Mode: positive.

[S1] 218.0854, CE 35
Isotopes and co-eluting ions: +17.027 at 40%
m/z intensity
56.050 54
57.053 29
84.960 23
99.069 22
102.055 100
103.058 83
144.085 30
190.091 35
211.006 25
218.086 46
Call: Ion formula C8H13N2O5+; adduct and structure open. The selected precursor is its M+1 isotope peak. It comes off at 569 s.

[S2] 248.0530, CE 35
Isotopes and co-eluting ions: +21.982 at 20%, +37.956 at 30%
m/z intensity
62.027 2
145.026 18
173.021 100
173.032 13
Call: Ion formula probably C10H9F3NO3+. It comes off at 544 s.
Annotated peaks: m/z 145.026 C7H4F3+ (loss of C3H5NO3); m/z 173.021 C8H4F3O+ (loss of C2H5NO2)

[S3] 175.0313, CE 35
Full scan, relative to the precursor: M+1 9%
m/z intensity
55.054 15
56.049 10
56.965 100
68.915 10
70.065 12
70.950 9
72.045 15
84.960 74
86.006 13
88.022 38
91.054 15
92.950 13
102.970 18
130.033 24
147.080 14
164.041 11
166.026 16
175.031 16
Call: No annotation. It comes off at 562 s.

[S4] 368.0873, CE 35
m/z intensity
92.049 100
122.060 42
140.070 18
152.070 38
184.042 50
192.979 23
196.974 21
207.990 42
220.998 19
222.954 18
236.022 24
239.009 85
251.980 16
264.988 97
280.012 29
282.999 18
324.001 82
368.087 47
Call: Likely Pantoprazole sulfide, COc1ccnc(CSc2nc3ccc(OC(F)F)cc3[nH]2)c1OC (C16H15F2N3O3S, [M+H]+). Likely class: Benzimidazoles. The spectrum may be mixed. It comes off at 544 s.
Possible structures for C16H15F2N3O3S [M+H]+ (probability): Pantoprazole sulfide, COc1ccnc(CSc2nc3ccc(OC(F)F)cc3[nH]2)c1OC, p=0.79; other, p=0.21
Annotated peaks: m/z 92.049 C6H6N+; m/z 122.060 C7H8NO+; m/z 140.070 C7H10NO2+ (piece *c1nccc(OC)c1OC); m/z 152.070 C8H10NO2+ (piece *Cc1nccc(OC)c1OC); m/z 184.042 C8H10NO2S+ (piece *SCc1nccc(OC)c1OC); m/z 236.022 C11H6F2N2S+•; m/z 239.009 C10H5F2N2OS+ (loss of C6H11NO2); m/z 280.012 C12H6F2N2O2S+•; m/z 282.999 C11H5F2N2O3S+ (loss of C5H11N); m/z 368.087 precursor

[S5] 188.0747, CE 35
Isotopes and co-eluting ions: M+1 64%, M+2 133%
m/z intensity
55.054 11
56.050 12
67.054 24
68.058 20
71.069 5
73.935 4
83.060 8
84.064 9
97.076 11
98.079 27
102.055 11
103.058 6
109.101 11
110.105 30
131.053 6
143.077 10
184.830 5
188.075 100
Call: Low-mass fragments fit 109.101 C8H13+, 102.055 C4H8NO2+, 67.054 C5H7+, 56.050 C3H6N+, 55.054 C4H7+. It comes off at 557 s.

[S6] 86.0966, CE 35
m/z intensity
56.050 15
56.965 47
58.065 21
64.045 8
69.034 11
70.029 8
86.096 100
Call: Neutral losses: C2H4 to 58.065. Low-mass fragments fit 58.065 C3H8N+, 56.050 C3H6N+. The spectrum may be mixed. It comes off at 561 s.

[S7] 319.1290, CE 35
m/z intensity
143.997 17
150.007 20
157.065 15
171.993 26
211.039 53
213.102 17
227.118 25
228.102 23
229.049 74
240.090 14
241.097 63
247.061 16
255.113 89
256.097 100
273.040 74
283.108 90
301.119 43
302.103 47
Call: Ion formula probably C16H19N2O5+. The spectrum may be mixed. It comes off at 547 s.
Annotated peaks: m/z 157.065 C11H9O+ (loss of C5H10N2O4); m/z 211.039 C13H7O3+ (loss of C3H12N2O2); m/z 213.102 C13H13N2O+ (loss of C3H6O4); m/z 227.118 C14H15N2O+ (loss of C2H4O4); m/z 228.102 C14H14NO2+ (loss of C2H5NO3); m/z 229.049 C13H9O4+ (loss of C3H10N2O); m/z 240.090 C14H12N2O2+•; m/z 241.097 C14H13N2O2+ (loss of C2H6O3); m/z 247.061 C13H11O5+ (loss of C3H8N2); m/z 255.113 C15H15N2O2+ (loss of CH2O2 + H2O); m/z 256.097 C15H14NO3+ (loss of CH5NO2); m/z 283.108 C16H15N2O3+ (loss of 2 H2O); m/z 301.119 C16H17N2O4+ (loss of H2O); m/z 302.103 C16H16NO5+ (loss of NH3)

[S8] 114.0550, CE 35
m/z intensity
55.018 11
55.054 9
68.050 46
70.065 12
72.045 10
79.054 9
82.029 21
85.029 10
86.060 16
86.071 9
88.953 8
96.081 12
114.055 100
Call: C5H8NO2+; most likely C5H7NO2 as [M+H]+. No structure assigned. The spectrum may be mixed. It comes off at 561 s.
Annotated peaks: m/z 55.018 C3H3O+ (loss of C2H5NO); m/z 55.054 C4H7+ (loss of CHNO2); m/z 68.050 C4H6N+ (loss of CH2O2); m/z 70.065 C4H8N+ (loss of CO2); m/z 72.045 C3H6NO+ (loss of C2H2O); m/z 82.029 C4H4NO+ (loss of CH4O); m/z 85.029 C4H5O2+ (loss of CH3N); m/z 86.060 C4H8NO+ (loss of CO); m/z 114.055 precursor

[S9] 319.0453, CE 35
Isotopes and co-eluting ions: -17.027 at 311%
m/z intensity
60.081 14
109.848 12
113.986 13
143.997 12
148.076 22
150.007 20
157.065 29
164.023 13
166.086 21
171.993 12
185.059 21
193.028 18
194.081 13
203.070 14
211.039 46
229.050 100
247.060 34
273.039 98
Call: C15H11O8+; most likely C15H10O8 as [M+H]+. No structure assigned. It comes off at 575 s.
Annotated peaks: m/z 157.065 C11H9O+ (loss of C4H2O7); m/z 185.059 C12H9O2+ (loss of C3H2O6); m/z 203.070 C12H11O3+ (loss of C3O5); m/z 211.039 C13H7O3+ (loss of C2H4O5); m/z 229.050 C13H9O4+ (loss of C2H2O4); m/z 247.060 C13H11O5+ (loss of C2O3); m/z 273.039 C14H9O6+ (loss of CH2O2)

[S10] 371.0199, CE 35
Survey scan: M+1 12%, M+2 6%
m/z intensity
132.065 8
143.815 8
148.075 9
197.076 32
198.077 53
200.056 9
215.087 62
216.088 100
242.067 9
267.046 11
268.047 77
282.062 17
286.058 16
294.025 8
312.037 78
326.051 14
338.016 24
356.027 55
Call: Low-mass fragments fit 132.065 C5H10NO3+. It comes off at 564 s.

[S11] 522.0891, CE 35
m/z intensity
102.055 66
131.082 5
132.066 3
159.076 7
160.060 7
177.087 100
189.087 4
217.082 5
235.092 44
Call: Ranked ion formulas (unconfirmed): C14H26N3O14P2+ (100% of fragment height). Low-mass fragments fit 160.060 C6H10NO4+, 159.076 C6H11N2O3+, 102.055 C4H8NO2+. It comes off at 550 s.

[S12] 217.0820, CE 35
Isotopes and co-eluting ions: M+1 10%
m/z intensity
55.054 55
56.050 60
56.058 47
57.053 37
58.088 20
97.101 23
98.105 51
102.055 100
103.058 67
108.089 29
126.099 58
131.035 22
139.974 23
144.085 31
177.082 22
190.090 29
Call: Ion formula C8H13N2O5+; adduct and structure open. This scan alone may not settle the call. Much of the strong signal is not assigned to this ion. It comes off at 546 s.

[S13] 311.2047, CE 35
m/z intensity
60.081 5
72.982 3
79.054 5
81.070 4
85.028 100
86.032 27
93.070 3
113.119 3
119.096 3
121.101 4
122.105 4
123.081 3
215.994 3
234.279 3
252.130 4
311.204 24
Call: Ion formula C17H28NO4+; adduct and structure open. The selected precursor is its M+1 isotope peak. It comes off at 545 s.

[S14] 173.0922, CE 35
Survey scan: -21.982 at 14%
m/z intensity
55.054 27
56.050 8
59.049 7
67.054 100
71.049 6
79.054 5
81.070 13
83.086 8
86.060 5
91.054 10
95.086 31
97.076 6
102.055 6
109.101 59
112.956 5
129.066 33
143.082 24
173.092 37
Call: Ion formula probably C7H13N2O3+. It comes off at 554 s.
Annotated peaks: m/z 55.054 C4H7+ (loss of C3H6N2O3); m/z 56.050 C3H6N+ (loss of C4H7NO3); m/z 59.049 C3H7O+ (loss of C4H6N2O2); m/z 67.054 C5H7+ (loss of C2H6N2O3); m/z 71.049 C4H7O+ (loss of C3H6N2O2); m/z 79.054 C6H7+ (loss of CH6N2O3); m/z 81.070 C6H9+ (loss of CH4N2O3); m/z 83.086 C6H11+ (loss of CH2N2O3); m/z 86.060 C4H8NO+ (loss of C3H5NO2); m/z 97.076 C5H9N2+ (loss of C2H4O3); m/z 102.055 C4H8NO2+ (loss of C3H5NO); m/z 129.066 C5H9N2O2+ (loss of C2H4O); m/z 143.082 C6H11N2O2+ (loss of CH2O); m/z 173.092 precursor

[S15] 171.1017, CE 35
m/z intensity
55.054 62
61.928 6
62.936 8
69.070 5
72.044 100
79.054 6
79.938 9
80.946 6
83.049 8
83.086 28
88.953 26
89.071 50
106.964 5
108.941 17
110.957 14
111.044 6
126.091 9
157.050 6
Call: C9H15O3+; most likely C9H14O3 as [M+H]+. No structure assigned. Much of the strong signal is not assigned to this ion. The spectrum may be mixed. It comes off at 550 s.

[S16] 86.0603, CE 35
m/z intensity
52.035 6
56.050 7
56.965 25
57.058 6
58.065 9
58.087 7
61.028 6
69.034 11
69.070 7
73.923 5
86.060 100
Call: Ion formula C4H8NO+; adduct and structure open. May be an in-source fragment. The spectrum may be mixed. It comes off at 574 s.

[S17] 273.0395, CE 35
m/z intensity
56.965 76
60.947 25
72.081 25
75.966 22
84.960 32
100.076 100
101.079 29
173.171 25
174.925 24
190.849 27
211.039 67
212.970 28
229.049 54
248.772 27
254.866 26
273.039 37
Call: Neutral losses: CO2 to 229.049. Low-mass fragments fit 72.081 C4H10N+. It comes off at 580 s.

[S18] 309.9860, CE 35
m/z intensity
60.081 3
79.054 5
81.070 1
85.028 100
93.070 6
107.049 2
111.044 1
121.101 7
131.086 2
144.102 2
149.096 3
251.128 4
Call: Ranked ion formulas (unconfirmed): C6H11NNaO8P2+ (60% of fragment height). Low-mass fragments fit 93.070 C7H9+, 85.028 C4H5O2+. The spectrum may be mixed. It comes off at 553 s.

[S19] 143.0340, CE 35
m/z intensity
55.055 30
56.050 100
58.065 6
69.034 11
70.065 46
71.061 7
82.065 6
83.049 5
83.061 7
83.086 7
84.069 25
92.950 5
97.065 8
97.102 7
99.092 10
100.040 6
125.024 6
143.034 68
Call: Low-mass fragments fit 125.024 C6H5O3+, 83.049 C5H7O+, 69.034 C4H5O+, 55.055 C4H7+. The spectrum may be mixed. It comes off at 575 s.

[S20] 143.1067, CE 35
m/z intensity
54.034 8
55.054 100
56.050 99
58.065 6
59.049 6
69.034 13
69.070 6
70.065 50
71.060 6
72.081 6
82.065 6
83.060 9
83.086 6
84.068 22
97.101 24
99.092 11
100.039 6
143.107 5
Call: Low-mass fragments fit 99.092 C5H11N2+, 97.101 C7H13+, 83.086 C6H11+, 83.060 C4H7N2+, 82.065 C5H8N+, 72.081 C4H10N+, 71.060 C3H7N2+, 70.065 C4H8N+, 69.070 C5H9+, 69.034 C4H5O+, 59.049 C3H7O+, 55.054 C4H7+. The spectrum may be mixed. It comes off at 542 s.

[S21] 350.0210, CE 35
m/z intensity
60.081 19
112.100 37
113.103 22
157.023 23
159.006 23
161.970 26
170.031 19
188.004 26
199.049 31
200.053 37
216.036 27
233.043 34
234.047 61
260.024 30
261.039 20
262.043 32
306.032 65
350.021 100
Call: Neutral losses: CO2 to 306.032. Low-mass fragments fit 60.081 C3H10N+. It comes off at 544 s.

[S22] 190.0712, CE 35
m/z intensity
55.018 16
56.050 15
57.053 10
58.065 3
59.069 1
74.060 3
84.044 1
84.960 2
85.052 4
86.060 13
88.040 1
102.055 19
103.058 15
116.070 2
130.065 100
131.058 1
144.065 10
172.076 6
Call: C7H12NO5+; most likely C7H11NO5 as [M+H]+. No structure assigned. Much of the strong signal is not assigned to this ion. The spectrum may be mixed. It comes off at 558 s.

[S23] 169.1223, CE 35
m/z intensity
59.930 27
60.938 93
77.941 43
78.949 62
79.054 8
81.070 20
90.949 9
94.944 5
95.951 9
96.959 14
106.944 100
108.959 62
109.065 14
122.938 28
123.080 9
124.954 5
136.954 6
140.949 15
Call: Ion formula probably C10H17O2+. Much of the strong signal is not assigned to this ion. The spectrum may be mixed. It comes off at 579 s.

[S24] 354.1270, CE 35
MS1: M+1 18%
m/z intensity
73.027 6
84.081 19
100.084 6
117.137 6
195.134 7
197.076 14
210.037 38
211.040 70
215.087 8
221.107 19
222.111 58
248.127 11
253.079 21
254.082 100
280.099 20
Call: Ion formula C19H20N3O2S+; adduct and structure open. This scan alone may not settle the call. It comes off at 566 s.

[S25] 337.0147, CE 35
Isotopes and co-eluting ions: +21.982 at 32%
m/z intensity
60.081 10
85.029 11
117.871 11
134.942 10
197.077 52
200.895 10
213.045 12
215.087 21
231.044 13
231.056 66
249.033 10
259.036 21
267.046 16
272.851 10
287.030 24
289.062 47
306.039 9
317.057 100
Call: Low-mass fragments fit 85.029 C4H5O2+, 60.081 C3H10N+. It comes off at 567 s.

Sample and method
Instrument: Thermo Orbitrap ID-X tribrid
This injection: run type: pooled QC; chromatography: Reversed phase; Thermo Accucore C18 (100 2.1mm, 2.6um); material: Blood (plasma)
Data set: Metabolomics of COVID patients
Accession: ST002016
